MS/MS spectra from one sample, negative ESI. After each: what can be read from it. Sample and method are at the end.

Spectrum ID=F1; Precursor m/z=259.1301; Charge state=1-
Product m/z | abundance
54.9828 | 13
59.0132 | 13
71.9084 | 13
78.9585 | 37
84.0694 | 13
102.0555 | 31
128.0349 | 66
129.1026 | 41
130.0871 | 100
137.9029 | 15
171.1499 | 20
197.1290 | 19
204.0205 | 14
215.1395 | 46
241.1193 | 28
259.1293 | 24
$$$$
Tentatively Leu-Glu, CC(C)CC(N)C(=O)NC(CCC(=O)O)C(=O)O or a related isomer (C11H20N2O5, [M-H]-). Class: Carboxylic acids and derivatives. Confidence 0.67. Eluted at 6.0 min. CE 35.
Structure candidates for C11H20N2O5 [M-H]-, most likely first: Leu-Glu, CC(C)CC(N)C(=O)NC(CCC(=O)O)C(=O)O (10%); Isoleucylglutamate, CCC(C)C(N)C(=O)NC(CCC(=O)O)C(=O)O (7%); other (83%)
Assigned peaks: m/z 59.0132 C2H3O2-; m/z 102.0555 C4H8NO2-; m/z 128.0349 C5H6NO3-; m/z 129.1026 C6H13N2O-; m/z 130.0871 C6H12NO2-; m/z 171.1499 C9H19N2O- loss of C2O4; m/z 197.1290 C10H17N2O2- loss of CH2O3; m/z 215.1395 C10H19N2O3- loss of CO2; m/z 241.1193 C11H17N2O4- loss of H2O; m/z 259.1293 C11H19N2O5- precursor

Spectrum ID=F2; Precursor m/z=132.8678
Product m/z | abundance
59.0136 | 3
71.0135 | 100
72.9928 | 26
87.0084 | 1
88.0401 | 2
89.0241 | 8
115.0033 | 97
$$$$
Unassigned. The spectrum may be mixed. Eluted at 6.1 min. CE 35.

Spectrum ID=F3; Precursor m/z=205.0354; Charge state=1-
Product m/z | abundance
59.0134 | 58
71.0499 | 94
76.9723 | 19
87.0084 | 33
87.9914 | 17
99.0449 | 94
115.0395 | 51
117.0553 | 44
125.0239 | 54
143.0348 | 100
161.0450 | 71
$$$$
Tentatively Homocitric acid, O=C(O)CCC(O)(CC(=O)O)C(=O)O (C7H10O7, [M-H]-). Confidence 0.53. Eluted at 6.2 min. CE 35.
Structure candidates for C7H10O7 [M-H]-, most likely first: Homocitric acid, O=C(O)CCC(O)(CC(=O)O)C(=O)O (53%); 2-methylisocitrate, CC(O)(C(=O)O)C(CC(=O)O)C(=O)O (6%); 1-hydroxybutane-1,1,4-tricarboxylic acid, O=C(O)CCCC(O)(C(=O)O)C(=O)O (5%); other (36%)
Assigned peaks: m/z 59.0134 C2H3O2-; m/z 71.0499 C4H7O-; m/z 87.0084 C3H3O3-; m/z 99.0449 C5H7O2-; m/z 115.0395 C5H7O3- loss of C2H2O4; m/z 117.0553 C5H9O3- loss of C2O4; m/z 125.0239 C6H5O3- loss of CH4O4; m/z 143.0348 C6H7O4- loss of CH2O3; m/z 161.0450 C6H9O5- loss of CO2

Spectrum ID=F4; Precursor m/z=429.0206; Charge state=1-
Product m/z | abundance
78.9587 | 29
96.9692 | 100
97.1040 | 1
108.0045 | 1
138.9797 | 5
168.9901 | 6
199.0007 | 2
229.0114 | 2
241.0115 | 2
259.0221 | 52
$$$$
C9H19O15P2-; most likely C9H20O15P2 as [M-H]-. No structure assigned. Class: Organooxygen compounds. Confidence 0.85. Eluted at 6.2 min. CE 35.
Structure candidates for C9H20O15P2 [M-H]-, most likely first: O=C(C(O)C(O)C(O)COP(=O)(O)O)C(O)C(O)C(O)COP(=O)(O)O (in silico) (23%); other (77%)
Assigned peaks: m/z 78.9587 O3P-; m/z 96.9692 H2O4P-; m/z 138.9797 C2H4O5P-; m/z 168.9901 C3H6O6P-; m/z 259.0221 C6H12O9P-

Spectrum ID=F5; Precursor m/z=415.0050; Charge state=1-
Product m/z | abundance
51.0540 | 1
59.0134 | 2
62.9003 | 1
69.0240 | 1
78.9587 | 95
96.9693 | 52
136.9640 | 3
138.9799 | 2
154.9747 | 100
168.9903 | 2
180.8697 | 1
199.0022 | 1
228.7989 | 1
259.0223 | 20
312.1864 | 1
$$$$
Reads as inorganic or metal-containing ion. Confidence 0.80. Eluted at 6.3 min. CE 35.

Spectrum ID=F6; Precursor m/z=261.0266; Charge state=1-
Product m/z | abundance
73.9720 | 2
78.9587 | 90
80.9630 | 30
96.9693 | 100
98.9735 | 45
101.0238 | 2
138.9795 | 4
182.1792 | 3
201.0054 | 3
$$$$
Reads as inorganic or metal-containing ion. Confidence 0.80. Eluted at 6.3 min. CE 35.

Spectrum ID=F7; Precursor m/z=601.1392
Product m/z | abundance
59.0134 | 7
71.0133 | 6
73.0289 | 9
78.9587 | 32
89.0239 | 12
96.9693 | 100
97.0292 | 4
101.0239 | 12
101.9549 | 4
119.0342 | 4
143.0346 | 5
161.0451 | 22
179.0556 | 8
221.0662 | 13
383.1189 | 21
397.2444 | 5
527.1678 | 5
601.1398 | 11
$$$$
Candidate ion formulas, none certain: C18H34O20P-, score 0.84; C19H30N4O16P-, score 0.09. The first would be C18H35O20P as [M-H]-. Under C18H34O20P-: peaks explained: 383.1189 C14H23O12-, 221.0662 C8H13O7-, 179.0556 C6H11O6-, 161.0451 C6H9O5-, 143.0346 C6H7O4-, 119.0342 C4H7O4-, 101.0239 C4H5O3-, 97.0292 C5H5O2-, 96.9693 H2O4P-, 89.0239 C3H5O3-, 78.9587 O3P-, 73.0289 C3H5O2-, 71.0133 C3H3O2-, 59.0134 C2H3O2-. Eluted at 6.7 min. CE 35.

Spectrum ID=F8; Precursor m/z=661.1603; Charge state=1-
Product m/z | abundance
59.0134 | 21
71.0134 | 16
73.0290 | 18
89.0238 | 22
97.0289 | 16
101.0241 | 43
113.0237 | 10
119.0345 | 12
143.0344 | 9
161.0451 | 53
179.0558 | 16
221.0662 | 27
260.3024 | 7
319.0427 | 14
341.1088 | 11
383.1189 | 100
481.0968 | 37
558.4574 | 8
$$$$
Candidate ion formulas, none certain: C31H35O12P2-, score 0.43. Eluted at 6.7 min. CE 35.

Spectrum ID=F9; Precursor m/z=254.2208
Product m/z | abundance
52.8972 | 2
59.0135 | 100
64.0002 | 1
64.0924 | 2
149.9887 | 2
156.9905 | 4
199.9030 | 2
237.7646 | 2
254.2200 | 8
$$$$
Composition C16H29O2-; not identified further. What was isolated is the M+1 isotope of that ion. Confidence 0.91. The spectrum may be mixed. Eluted at 7.0 min. CE 35.

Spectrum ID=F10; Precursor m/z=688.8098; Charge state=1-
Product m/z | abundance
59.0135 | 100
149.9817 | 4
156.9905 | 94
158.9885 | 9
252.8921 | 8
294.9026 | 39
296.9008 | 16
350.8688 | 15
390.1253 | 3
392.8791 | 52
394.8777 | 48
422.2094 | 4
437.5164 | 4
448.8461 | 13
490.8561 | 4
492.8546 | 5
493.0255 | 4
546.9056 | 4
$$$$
Reads as inorganic or metal-containing ion. Confidence 0.80. Eluted at 7.2 min. CE 35.

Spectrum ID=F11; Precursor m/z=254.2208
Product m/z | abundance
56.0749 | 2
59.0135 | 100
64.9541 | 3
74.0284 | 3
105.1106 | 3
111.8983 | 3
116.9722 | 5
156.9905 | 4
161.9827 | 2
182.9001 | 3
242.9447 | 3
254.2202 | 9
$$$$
Tentative composition C16H29O2-. What was isolated is the M+1 isotope of that ion. Confidence 0.83. The spectrum may be mixed. Eluted at 7.9 min. CE 35.

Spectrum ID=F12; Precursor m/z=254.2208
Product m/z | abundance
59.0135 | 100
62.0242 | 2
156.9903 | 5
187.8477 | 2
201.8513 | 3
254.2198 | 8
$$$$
Tentative composition C16H29O2-. What was isolated is the M+1 isotope of that ion. Confidence 0.83. The spectrum may be mixed. Eluted at 8.8 min. CE 35.

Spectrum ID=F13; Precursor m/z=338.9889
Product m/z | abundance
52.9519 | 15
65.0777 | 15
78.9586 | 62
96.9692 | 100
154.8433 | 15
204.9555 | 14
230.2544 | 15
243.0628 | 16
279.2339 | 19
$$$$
C6H13O12P2-; most likely C6H14O12P2 as [M-H]-. No structure assigned. Confidence 0.78. Eluted at 9.2 min. CE 35.
Structure candidates for C6H14O12P2 [M-H]-, most likely first: Fructose 2,6-bisphosphate, O=P(O)(O)OCC1OC(CO)(OP(=O)(O)O)C(O)C1O (30%); Fosfructose, O=P(O)(O)OCC1OC(O)(COP(=O)(O)O)C(O)C1O (8%); 1,6-di-O-phosphono-fructose, O=C(COP(=O)(O)O)C(O)C(O)C(O)COP(=O)(O)O (5%); Glucose-1,6-diphosphate, O=P(O)(O)OCC1OC(OP(=O)(O)O)C(O)C(O)C1O (5%); other (52%)
Assigned peaks: m/z 78.9586 O3P-; m/z 96.9692 H2O4P-

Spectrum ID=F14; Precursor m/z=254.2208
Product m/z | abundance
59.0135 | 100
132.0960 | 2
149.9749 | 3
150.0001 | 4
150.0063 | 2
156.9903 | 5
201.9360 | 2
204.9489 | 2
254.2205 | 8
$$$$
Tentative composition C16H29O2-. What was isolated is the M+1 isotope of that ion. Confidence 0.83. The spectrum may be mixed. Eluted at 9.8 min. CE 35.

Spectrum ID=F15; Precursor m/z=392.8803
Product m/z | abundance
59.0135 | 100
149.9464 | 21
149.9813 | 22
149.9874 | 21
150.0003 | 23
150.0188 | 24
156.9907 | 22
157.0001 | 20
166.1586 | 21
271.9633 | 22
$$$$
No confident match or formula. Eluted at 10.1 min. CE 35.

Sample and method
Sample origin: Vibrio cholerae
MS platform: Thermo Fusion Orbitrap
This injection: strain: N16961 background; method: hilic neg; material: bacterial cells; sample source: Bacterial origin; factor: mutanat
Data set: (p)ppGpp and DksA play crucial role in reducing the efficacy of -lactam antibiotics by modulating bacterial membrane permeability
